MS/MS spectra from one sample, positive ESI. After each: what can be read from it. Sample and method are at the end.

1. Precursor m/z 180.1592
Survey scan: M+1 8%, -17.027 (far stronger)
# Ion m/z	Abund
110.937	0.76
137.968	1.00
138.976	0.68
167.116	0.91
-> Reads as inorganic or metal-containing ion. This scan alone may not settle the call. Confidence 0.78. Retention time: 27.1 min.

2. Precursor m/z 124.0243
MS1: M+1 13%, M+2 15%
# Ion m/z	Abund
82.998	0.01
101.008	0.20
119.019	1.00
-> Likely magnesium adduct ion: MgC4H6NO2+. Confidence 0.91. Retention time: 27.2 min.

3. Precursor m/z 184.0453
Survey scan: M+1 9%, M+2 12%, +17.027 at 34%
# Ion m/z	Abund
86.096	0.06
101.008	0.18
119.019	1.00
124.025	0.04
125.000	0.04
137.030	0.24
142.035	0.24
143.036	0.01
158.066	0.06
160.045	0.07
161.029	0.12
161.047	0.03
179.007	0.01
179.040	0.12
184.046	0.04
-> Likely magnesium adduct ion: MgC6H10NO4+. Confidence 0.63. Retention time: 27.2 min.

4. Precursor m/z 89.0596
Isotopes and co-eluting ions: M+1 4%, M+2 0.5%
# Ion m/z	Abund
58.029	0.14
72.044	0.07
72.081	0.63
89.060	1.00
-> Ion formula probably C4H9O2+. This ion alone may not settle the call. Retention time: 27.2 min.

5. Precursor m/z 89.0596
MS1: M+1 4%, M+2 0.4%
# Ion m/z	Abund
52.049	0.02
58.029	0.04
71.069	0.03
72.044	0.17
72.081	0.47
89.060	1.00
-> Small ions: 58.029 C2H4NO+. Retention time: 27.1 min.

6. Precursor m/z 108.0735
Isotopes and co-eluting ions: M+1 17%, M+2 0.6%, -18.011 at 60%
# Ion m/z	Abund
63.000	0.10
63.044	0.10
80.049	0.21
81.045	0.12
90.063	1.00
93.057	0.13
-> The ion is C4H11O3+. What was isolated is the M+1 isotope of that ion. Retention time: 27.1 min.

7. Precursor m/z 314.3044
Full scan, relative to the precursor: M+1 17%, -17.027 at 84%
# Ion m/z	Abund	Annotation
50.955	0.10
55.054	0.23	C4H7+
57.070	0.81	C4H9+
59.997	0.11
67.054	0.29	C5H7+
69.070	0.81	C5H9+
71.086	0.23	C5H11+
81.070	0.58	C6H9+
83.086	0.89	C6H11+
85.101	0.13	C6H13+
93.070	0.17	C7H9+
95.086	1.00	C7H11+
97.065	0.20	C6H9O+
97.101	0.53	C7H13+
107.085	0.23	C8H11+
109.101	0.29	C8H13+
111.080	0.12	C7H11O+
111.117	0.17	C8H15+
112.904	0.12
118.013	0.11
121.101	0.54	C9H13+ (loss of C10H27NO2)
125.096	0.12	C8H13O+ (loss of C11H27NO)
130.945	0.12
135.117	0.70	C10H15+ (loss of C9H25NO2)
136.062	0.16
149.133	0.21	C11H17+ (loss of C8H23NO2)
163.148	0.22	C12H19+ (loss of C7H21NO2)
214.154	0.12
247.242	0.22	C18H31+ (loss of CH9NO2)
256.985	0.13
-> Likely formula C19H36O2 ([M+NH4]+, ion C19H40NO2+). Confidence 0.72. Retention time: 27.2 min.

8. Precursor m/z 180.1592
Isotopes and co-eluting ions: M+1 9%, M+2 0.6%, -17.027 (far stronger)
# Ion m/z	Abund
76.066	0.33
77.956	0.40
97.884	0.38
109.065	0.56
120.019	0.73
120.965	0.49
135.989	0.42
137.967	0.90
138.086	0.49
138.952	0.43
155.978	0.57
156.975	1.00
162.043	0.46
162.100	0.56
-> Reads as inorganic or metal-containing ion. This scan alone may not settle the call. Confidence 0.78. Retention time: 27.2 min.

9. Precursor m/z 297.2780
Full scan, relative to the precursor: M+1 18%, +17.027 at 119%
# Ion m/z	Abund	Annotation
55.055	0.32	C4H7+
57.070	0.68	C4H9+
67.054	0.23	C5H7+
69.070	1.00	C5H9+
71.086	0.44	C5H11+
79.054	0.12	C6H7+
81.070	0.61	C6H9+
83.049	0.07	C5H7O+
83.085	0.78	C6H11+
85.065	0.05	C5H9O+
85.101	0.26	C6H13+
93.070	0.30	C7H9+
95.085	0.56	C7H11+
97.065	0.27	C6H9O+
97.101	0.74	C7H13+
99.080	0.04	C6H11O+ (loss of C13H26O)
107.085	0.32	C8H11+ (loss of C11H26O2)
109.101	0.35	C8H13+ (loss of C11H24O2)
111.080	0.23	C7H11O+ (loss of C12H26O)
111.117	0.36	C8H15+ (loss of C11H22O2)
115.075	0.04	C6H11O2+ (loss of C13H26)
121.101	0.60	C9H13+ (loss of C10H24O2)
123.117	0.17	C9H15+ (loss of C10H22O2)
125.096	0.13	C8H13O+ (loss of C11H24O)
125.132	0.07	C9H17+ (loss of C10H20O2)
135.117	0.59	C10H15+ (loss of C9H22O2)
137.132	0.06	C10H17+ (loss of C9H20O2)
139.112	0.10	C9H15O+ (loss of C10H22O)
149.133	0.37	C11H17+ (loss of C8H20O2)
153.127	0.06	C10H17O+ (loss of C9H20O)
163.148	0.19	C12H19+ (loss of C7H18O2)
177.164	0.14
191.180	0.11
205.196	0.05
247.242	0.22	C18H31+ (loss of CH6O2)
265.252	0.14	C18H33O+ (loss of CH4O)
-> Tentatively the lipid FA 18:1 methyl ester (C19H36O2, [M+H]+). Confidence 0.65. Retention time: 27.3 min.

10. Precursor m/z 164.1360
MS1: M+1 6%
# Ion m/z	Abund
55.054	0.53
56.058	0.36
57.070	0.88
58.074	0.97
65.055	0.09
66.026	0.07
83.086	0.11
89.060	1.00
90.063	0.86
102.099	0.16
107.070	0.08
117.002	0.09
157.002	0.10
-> No annotation. Retention time: 27.2 min.

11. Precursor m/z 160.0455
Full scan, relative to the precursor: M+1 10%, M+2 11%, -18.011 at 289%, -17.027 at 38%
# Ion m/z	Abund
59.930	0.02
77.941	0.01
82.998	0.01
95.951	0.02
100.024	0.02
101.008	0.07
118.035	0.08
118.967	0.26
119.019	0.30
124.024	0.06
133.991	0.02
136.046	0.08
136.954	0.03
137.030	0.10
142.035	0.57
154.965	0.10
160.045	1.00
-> Likely magnesium adduct ion: MgC4H10NO4+. Confidence 0.84. Retention time: 27.2 min.

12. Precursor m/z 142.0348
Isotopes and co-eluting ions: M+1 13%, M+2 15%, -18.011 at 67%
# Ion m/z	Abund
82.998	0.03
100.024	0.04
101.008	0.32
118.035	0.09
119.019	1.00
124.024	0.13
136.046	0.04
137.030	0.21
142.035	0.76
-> Likely magnesium adduct ion: MgC4H8NO3+. Confidence 0.95. Retention time: 27.2 min.

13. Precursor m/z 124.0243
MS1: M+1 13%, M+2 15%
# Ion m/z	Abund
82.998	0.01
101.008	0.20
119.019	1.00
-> Likely magnesium adduct ion: MgC4H6NO2+. Confidence 0.91. Retention time: 27.1 min.

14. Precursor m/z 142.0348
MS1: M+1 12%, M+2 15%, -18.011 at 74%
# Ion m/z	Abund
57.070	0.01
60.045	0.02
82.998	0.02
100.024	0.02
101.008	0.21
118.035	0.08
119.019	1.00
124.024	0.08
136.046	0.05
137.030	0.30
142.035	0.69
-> Likely magnesium adduct ion: MgC4H8NO3+. Confidence 0.95. Retention time: 27.1 min.

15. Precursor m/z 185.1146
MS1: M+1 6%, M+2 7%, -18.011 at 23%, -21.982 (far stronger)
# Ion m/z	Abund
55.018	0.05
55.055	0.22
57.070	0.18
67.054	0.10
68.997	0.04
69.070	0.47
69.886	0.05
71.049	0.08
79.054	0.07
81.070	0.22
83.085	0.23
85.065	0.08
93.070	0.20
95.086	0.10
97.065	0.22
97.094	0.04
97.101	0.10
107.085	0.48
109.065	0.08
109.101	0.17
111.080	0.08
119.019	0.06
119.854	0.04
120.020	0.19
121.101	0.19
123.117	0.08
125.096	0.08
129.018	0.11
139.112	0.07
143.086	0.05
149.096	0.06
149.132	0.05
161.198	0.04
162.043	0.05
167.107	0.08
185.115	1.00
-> Formula candidates: C8H18NaO3+, score 0.29. Small ions: 111.080 C7H11O+, 109.065 C7H9O+, 57.070 C4H9+. Retention time: 27.1 min.

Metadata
Species: Mus musculus
Instrument: Thermo Exactive Plus Orbitrap
Method: HILIC, positive mode
Treatment: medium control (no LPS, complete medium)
Material: bone marrow-derived macrophages
Genotype: wild type
Time: 9 h
Sample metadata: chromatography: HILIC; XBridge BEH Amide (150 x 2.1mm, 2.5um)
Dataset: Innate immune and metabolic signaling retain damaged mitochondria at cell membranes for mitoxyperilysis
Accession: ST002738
